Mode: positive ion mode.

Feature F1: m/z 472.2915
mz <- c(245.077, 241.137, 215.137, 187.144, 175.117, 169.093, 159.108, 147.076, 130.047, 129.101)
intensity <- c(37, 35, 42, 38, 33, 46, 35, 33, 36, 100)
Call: No formula scored well. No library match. Retention time: 3.0 min.

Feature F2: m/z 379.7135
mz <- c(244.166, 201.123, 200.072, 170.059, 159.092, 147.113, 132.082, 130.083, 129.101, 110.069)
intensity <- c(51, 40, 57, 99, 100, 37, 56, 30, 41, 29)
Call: Small ions: 132.082 C9H10N+. No formula scored well. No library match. Retention time: 3.0 min.

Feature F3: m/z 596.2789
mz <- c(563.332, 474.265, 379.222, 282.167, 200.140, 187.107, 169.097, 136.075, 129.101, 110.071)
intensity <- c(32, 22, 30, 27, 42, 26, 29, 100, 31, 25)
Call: No formula scored well. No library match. Retention time: 3.9 min.

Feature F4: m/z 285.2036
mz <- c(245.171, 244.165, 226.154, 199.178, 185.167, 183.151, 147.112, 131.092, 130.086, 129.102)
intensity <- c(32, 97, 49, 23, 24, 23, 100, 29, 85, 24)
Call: No formula scored well. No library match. Retention time: 3.1 min.

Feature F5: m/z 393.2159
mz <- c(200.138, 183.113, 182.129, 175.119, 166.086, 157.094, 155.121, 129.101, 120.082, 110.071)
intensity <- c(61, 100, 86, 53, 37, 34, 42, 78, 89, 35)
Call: No formula scored well. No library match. Retention time: 2.9 min.

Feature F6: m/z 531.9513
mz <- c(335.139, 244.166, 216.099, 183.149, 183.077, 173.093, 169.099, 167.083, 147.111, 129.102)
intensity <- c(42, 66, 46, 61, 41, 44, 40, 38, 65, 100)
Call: Small ions: 147.111 C6H15N2O2+. No formula scored well. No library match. Retention time: 3.1 min.

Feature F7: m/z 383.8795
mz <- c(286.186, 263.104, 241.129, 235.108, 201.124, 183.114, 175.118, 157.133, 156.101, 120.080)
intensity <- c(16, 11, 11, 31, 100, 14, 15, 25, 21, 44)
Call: No formula scored well. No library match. Retention time: 3.9 min.

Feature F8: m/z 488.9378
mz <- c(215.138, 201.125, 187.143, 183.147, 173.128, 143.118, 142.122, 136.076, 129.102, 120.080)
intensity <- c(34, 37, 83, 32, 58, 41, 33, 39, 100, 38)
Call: Small ions: 136.076 C8H10NO+. Commonly read as 136.076 (tyrosine immonium), though other structures fit. No formula scored well. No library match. Retention time: 3.8 min.

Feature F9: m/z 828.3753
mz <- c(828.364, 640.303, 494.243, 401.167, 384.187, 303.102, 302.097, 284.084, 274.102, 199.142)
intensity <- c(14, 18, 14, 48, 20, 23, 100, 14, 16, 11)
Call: No formula scored well. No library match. Retention time: 3.2 min.

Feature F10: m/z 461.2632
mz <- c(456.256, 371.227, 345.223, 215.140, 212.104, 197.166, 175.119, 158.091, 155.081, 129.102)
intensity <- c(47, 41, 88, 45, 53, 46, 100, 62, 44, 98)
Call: No formula scored well. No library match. Retention time: 3.6 min.

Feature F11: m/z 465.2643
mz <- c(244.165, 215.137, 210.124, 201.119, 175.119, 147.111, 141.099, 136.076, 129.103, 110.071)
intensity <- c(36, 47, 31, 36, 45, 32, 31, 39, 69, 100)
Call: Small ions: 136.076 C8H10NO+. Commonly read as 136.076 (tyrosine immonium), though other structures fit. No formula scored well. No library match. Retention time: 3.2 min.

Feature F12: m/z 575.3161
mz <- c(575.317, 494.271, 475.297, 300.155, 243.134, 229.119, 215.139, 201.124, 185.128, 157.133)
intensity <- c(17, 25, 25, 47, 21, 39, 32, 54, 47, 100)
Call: No formula scored well. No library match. Retention time: 3.9 min.

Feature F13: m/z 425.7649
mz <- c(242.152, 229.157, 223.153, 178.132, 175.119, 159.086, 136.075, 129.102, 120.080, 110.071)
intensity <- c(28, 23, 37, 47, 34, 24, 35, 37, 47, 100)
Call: No formula scored well. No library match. Retention time: 3.4 min.

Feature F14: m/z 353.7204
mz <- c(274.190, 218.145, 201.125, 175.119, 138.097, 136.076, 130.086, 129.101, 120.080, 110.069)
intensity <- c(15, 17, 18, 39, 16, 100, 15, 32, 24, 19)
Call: No formula scored well. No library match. Retention time: 3.4 min.

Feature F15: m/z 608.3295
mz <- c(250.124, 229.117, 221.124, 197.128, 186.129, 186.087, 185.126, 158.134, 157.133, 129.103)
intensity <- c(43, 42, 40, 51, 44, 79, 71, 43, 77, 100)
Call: No formula scored well. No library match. Retention time: 3.6 min.

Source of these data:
Source: Mus musculus
Mass spectrometer: maXis
Preparation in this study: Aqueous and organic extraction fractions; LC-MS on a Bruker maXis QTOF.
Sample metadata: extract: aqueous
Title: Mouse dataset
MassIVE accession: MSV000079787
